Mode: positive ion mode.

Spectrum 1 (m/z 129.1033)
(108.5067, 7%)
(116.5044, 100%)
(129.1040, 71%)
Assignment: Best ion formula, uncertain: C6H13N2O+. A better scan would help confirm this. tR 316 s.

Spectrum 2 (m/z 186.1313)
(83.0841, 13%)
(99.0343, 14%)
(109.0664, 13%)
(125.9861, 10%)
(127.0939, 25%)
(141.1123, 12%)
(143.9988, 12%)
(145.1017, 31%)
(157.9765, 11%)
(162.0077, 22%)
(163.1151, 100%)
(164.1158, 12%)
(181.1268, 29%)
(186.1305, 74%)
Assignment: No annotation. tR 245 s.

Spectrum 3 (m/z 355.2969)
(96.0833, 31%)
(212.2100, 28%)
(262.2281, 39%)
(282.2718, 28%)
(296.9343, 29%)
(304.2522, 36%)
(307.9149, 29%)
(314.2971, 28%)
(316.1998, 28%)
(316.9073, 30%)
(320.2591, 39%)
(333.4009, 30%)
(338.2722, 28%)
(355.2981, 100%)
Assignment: Precursor loses NH3 to 338.2722, H2O + NH3 to 320.2591. Fragment formulas: 338.2722 C20H36NO3+, 320.2591 C20H34NO2+. Best ion formula, uncertain: C20H39N2O3+. Much of the strong signal is not assigned to this ion. tR 301 s.

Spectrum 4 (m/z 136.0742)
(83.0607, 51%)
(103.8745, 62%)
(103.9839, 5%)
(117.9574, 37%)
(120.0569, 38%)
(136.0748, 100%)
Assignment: Best ion formula, uncertain: C6H11NNaO+. This ion alone may not settle the call. tR 587 s.

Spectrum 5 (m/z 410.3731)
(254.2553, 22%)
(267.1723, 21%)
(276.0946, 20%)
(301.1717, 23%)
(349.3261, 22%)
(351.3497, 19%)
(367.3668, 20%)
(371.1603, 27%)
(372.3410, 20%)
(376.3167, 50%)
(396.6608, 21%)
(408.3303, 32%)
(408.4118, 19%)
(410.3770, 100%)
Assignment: Precursor loses HNCO to 367.3668. tR 514 s.

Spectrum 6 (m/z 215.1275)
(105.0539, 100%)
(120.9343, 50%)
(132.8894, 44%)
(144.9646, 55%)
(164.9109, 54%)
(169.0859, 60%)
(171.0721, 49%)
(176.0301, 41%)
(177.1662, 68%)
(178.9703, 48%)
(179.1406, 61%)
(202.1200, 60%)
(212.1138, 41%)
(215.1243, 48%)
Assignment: Precursor loses C2H6O to 169.0859. Low-mass fragments fit 105.0539 C4H9O3+. tR 290 s.

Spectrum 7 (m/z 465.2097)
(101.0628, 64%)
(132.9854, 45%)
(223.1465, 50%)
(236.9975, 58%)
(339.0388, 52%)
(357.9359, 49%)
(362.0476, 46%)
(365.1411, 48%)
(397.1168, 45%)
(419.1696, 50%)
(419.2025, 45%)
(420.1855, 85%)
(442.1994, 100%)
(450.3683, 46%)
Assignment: Precursor loses CH3NO to 420.1855, CH2O2 to 419.2025, C2H6O to 419.1696. tR 355 s.

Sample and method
Instrument: maXis
This injection: method: C18 reversed-phase, positive mode, maXis; run type: blank
Project: Skin of the Hadza - C18-LC-MS/MS Positive Polarity
Accession: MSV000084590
